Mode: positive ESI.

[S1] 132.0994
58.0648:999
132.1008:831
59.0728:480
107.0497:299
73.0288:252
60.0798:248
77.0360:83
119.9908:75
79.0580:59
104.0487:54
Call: By mass alone: 60.0798 C3H10N+, 58.0648 C3H8N+. RT = 0.1 min

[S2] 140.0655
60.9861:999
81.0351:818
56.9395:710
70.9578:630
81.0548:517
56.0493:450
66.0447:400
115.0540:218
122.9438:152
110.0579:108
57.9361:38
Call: Unassigned. RT = 0.1 min

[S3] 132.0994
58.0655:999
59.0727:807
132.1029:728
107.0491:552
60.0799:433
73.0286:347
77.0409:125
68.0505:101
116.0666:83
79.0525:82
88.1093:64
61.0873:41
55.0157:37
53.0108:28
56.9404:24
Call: By mass alone: 60.0799 C3H10N+, 58.0655 C3H8N+. RT = 0.1 min

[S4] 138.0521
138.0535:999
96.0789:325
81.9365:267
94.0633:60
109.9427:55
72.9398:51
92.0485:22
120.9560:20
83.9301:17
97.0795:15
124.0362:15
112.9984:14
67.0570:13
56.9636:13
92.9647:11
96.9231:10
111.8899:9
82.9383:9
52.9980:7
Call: Ion formula probably C7H8NO2+. RT = 0.1 min

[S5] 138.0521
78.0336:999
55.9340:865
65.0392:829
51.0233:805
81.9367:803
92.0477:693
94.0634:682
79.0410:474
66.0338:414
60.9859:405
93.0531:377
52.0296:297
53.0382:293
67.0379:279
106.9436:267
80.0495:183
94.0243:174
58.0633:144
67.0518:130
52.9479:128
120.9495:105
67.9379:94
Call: Ion formula probably C5H9NNaO2+. A better scan would help confirm this. RT = 0.1 min.
Peak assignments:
  m/z 51.0233 C4H3+
  m/z 53.0382 C4H5+
  m/z 65.0392 C5H5+
  m/z 66.0338 C4H4N+
  m/z 78.0336 C5H4N+
  m/z 80.0495 C5H6N+
  m/z 92.0477 C4H7NNa+
  m/z 94.0634 C4H9NNa+

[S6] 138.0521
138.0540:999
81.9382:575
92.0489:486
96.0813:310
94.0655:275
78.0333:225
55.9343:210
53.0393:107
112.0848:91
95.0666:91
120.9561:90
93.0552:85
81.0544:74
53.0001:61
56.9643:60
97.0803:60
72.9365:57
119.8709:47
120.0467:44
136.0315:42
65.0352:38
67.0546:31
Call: Ion formula C7H8NO2+; adduct and structure open. RT = 0.2 min

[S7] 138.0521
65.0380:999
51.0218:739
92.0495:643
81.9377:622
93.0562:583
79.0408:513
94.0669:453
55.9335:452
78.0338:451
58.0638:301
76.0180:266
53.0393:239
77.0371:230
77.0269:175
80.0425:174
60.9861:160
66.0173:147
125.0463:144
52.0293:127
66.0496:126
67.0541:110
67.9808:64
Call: Ion formula probably C5H9NNaO2+. A better scan would help confirm this. RT = 0.2 min.
Peak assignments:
  m/z 53.0393 C4H5+
  m/z 58.0638 C3H8N+
  m/z 65.0380 C5H5+
  m/z 67.0541 C5H7+
  m/z 78.0338 C5H4N+

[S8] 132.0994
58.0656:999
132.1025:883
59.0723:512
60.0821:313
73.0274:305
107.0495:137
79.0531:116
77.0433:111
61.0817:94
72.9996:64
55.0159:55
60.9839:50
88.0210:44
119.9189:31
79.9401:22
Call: By mass alone: 73.0274 C3H5O2+, 58.0656 C3H8N+. RT = 0.2 min

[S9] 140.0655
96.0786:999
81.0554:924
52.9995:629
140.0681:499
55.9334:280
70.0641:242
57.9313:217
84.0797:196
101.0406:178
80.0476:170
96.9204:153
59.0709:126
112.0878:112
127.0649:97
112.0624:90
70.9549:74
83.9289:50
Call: By mass alone: 84.0797 C5H10N+, 70.0641 C4H8N+. Possible markers: 84.0797 (lysine or pipecolate immonium), 70.0641 (proline immonium). RT = 0.3 min

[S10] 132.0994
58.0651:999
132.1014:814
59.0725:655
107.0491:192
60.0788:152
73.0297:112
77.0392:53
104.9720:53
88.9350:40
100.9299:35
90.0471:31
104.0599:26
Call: By mass alone: 58.0651 C3H8N+. RT = 0.3 min

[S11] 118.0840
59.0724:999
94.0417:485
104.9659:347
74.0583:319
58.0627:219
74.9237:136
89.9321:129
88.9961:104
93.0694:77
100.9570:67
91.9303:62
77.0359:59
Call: Losses from the precursor: C2H4O2 to 58.0627. By mass alone: 74.0583 C3H8NO+. RT = 0.3 min

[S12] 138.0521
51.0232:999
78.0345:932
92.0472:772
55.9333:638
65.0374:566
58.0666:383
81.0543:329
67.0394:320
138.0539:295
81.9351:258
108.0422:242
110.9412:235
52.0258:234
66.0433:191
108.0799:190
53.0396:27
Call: Ion formula probably C5H9NNaO2+. RT = 0.3 min.
Ranked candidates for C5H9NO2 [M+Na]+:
  Proline, O=C(O)C1CCCN1: 13%
  something else: 87%
Peak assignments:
  m/z 51.0232 C4H3+
  m/z 58.0666 C3H8N+
  m/z 78.0345 C5H4N+
  m/z 92.0472 C4H7NNa+
  m/z 108.0422 C4H7NNaO+

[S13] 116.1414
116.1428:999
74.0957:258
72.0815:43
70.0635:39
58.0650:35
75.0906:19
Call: Likely formula C7H17N ([M+H]+, ion C7H18N+). RT = 0.4 min.
Ranked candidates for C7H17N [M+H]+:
  Heptylamine, CCCCCCCN: 27%
  CCCN(CC)CC: 6%
  methanidyl(dipropyl)azanium, [CH2-][NH+](CCC)CCC: 4%
  something else: 63%
Peak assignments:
  m/z 58.0650 C3H8N+
  m/z 72.0815 C4H10N+
  m/z 74.0957 C4H12N+
  m/z 116.1428 C7H18N+ (precursor)

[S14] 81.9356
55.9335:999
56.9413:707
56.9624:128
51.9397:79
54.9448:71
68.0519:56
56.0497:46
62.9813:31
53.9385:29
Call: Likely inorganic or metal-containing ion. RT = 0.4 min

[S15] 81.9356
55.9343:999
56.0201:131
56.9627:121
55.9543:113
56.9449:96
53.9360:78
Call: Likely inorganic or metal-containing ion. RT = 0.4 min

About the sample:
Source: Antarctic bacteria
MS platform: Agilent QTOF
This injection: medium: ISP4; treatment: untreated control
Project: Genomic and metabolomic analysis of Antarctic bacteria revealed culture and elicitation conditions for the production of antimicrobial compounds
Keywords: Metabolome, Antarctic, Bacteria
Repository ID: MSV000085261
